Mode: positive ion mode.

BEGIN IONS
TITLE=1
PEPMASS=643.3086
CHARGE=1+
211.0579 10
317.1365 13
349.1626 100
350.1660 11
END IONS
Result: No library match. Ranked ion formulas (unconfirmed): C33H48NaO11+, score 0.17. Eluted at 296 s.

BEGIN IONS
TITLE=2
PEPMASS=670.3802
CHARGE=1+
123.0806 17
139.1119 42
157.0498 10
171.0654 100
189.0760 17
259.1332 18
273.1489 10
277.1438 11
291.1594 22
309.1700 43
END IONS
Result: Tentative composition C34H56NO12+. Confidence 0.57. Eluted at 297 s.
Annotated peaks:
m/z 123.0806 C8H11O+
m/z 139.1119 C9H15O+
m/z 157.0498 C7H9O4+
m/z 171.0654 C8H11O4+
m/z 189.0760 C8H13O5+
m/z 259.1332 C16H19O3+
m/z 273.1489 C17H21O3+
m/z 277.1438 C16H21O4+
m/z 291.1594 C17H23O4+
m/z 309.1700 C17H25O5+

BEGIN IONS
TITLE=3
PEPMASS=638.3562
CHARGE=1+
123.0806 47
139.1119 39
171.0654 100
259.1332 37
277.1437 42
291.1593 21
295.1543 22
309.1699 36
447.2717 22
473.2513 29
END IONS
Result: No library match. Ranked ion formulas (unconfirmed): C33H52NO11+, score 0.09. Small ions: 139.1119 C9H15O+. Eluted at 297 s.

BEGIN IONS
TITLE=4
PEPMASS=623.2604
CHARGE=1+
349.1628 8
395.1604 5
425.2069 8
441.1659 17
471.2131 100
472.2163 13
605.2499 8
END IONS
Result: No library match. Ranked ion formulas (unconfirmed): C33H39N2O10+, score 0.30. Eluted at 298 s.

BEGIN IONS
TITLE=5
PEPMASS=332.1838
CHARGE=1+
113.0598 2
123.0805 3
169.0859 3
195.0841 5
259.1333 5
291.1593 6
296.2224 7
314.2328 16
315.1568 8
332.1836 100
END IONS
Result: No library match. Formula: undetermined. Losses from the precursor: NH3 to 315.1568. Eluted at 298 s.

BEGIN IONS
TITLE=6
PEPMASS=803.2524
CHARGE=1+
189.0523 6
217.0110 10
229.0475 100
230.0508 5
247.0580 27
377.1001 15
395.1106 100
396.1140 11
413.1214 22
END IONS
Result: Tentative composition C40H44NaO16+. Confidence 0.75. Eluted at 302 s.
Annotated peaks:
m/z 189.0523 C9H10NaO3+
m/z 217.0110 C9H6NaO5+
m/z 229.0475 C11H10NaO4+
m/z 247.0580 C11H12NaO5+
m/z 377.1001 C20H18NaO6+
m/z 395.1106 C20H20NaO7+

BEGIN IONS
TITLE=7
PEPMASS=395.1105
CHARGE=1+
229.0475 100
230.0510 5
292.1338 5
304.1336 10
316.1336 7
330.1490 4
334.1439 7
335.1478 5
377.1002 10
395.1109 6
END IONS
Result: Tentative composition C20H20NaO7+. Confidence 0.82. Eluted at 302 s.
Annotated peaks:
m/z 229.0475 C11H10NaO4+
m/z 377.1002 C20H18NaO6+ (H2O lost)
m/z 395.1109 C20H20NaO7+ (precursor)

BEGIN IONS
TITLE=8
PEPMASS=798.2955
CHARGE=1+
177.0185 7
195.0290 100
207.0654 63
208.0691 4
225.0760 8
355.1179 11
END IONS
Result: Ion C40H48NO16+, likely [2M+NH4]+ of C20H22O8; structure open. Another ion of the same compound would help confirm this. Confidence 0.90. Eluted at 304 s.
Annotated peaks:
m/z 177.0185 C9H5O4+
m/z 195.0290 C9H7O5+
m/z 207.0654 C11H11O4+
m/z 225.0760 C11H13O5+
m/z 355.1179 C20H19O6+

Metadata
Source: Streptomyces sp.
MS platform: Q Exactive
Preparation in this study: Strains grown 14 days at 28 C on solid ISP-2 in 96-deep-well plates, extracted with methanol by sonication, dried, redissolved in 50% methanol. Kinetex C18 UHPLC, Q Exactive, positive mode DDA.
Material: culture extract
Time: 14 days
Medium: ISP-2 agar
Method: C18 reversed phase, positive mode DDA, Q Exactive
Extract: methanol
Title: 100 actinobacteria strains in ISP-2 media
